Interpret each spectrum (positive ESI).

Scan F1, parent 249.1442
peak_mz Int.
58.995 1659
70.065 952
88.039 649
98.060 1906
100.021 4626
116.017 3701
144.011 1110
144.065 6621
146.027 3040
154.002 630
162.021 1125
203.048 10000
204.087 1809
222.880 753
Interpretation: Ion formula probably C10H21N2O5+. Another ion of the same compound would help confirm this. Some main peaks are unassigned, so the spectrum may be mixed. Retention 72 s.

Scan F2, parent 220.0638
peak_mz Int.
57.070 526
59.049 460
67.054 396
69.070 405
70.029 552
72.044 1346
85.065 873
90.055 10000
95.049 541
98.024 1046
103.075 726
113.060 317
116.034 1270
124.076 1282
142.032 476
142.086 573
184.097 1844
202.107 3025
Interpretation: Ion formula probably C8H14NO4S+. This spectrum alone may not be enough to confirm it. Retention 106 s.
Annotated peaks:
57.070 C4H9+
59.049 C3H7O+
69.070 C5H9+
70.029 C3H4NO+
72.044 C3H6NO+
85.065 C5H9O+
90.055 C3H8NO2+
95.049 C6H7O+
98.024 C4H4NO2+
103.075 C5H11O2+
116.034 C4H6NO3+
124.076 C7H10NO+
142.032 C6H8NOS+
142.086 C7H12NO2+

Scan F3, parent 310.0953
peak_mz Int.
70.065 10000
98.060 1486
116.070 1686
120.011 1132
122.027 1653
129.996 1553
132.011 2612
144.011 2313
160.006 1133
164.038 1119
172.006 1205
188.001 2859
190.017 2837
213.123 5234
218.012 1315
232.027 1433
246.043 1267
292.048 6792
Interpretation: Mass differences fit C6H10O4 to 164.038. Fragments with one fitting formula: 116.070 C5H10NO2+, 98.060 C5H8NO+, 70.065 C4H8N+. Retention 73 s.

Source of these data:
Species: Mus musculus
Instrument: Q Exactive
Genotype: Baat knockout
Material: feces
Extract: 70% methanol
Study: BAAT knockout mouse metabolome
Repository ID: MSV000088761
